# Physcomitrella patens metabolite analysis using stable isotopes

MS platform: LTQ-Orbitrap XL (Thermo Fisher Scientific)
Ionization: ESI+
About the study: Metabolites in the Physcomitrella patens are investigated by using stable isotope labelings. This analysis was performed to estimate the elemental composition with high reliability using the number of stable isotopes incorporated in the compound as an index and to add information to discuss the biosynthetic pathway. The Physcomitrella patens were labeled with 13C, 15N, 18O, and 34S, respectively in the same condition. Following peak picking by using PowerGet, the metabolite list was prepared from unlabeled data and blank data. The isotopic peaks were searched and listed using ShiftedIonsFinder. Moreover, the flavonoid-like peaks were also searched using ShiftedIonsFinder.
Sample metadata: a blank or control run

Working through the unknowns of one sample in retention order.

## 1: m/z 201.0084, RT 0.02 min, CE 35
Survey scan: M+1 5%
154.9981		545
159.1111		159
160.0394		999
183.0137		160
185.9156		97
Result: Likely inorganic or metal-containing ion. A better scan would help confirm this. Confidence 0.78.

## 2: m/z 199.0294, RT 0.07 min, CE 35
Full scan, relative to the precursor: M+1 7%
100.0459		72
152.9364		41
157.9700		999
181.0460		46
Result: Likely inorganic or metal-containing ion. A better scan would help confirm this. Confidence 0.78.

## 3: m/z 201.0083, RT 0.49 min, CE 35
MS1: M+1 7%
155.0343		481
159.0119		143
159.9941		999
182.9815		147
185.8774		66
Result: Likely inorganic or metal-containing ion. A better scan would help confirm this. Confidence 0.78.

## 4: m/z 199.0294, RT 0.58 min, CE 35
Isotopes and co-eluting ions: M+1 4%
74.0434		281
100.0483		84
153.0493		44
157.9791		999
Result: Likely inorganic or metal-containing ion. A better scan would help confirm this. Confidence 0.78.

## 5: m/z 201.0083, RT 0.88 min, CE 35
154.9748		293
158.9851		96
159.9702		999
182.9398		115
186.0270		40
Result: Likely inorganic or metal-containing ion. Confidence 0.65. The spectrum may be mixed.

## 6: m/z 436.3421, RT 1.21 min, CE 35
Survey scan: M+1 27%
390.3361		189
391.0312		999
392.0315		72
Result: Best ion formula, uncertain: C26H46NO4+. Much of the strong signal is not assigned to this ion.

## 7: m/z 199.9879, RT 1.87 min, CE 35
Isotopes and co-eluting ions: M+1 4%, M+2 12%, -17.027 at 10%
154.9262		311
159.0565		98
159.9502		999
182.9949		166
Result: Likely inorganic or metal-containing ion. Confidence 0.65.

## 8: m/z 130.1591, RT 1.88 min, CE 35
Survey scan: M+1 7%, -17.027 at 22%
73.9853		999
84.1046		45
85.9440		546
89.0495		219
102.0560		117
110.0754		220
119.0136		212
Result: Best ion formula, uncertain: C8H20N+. Much of the strong signal is not assigned to this ion.
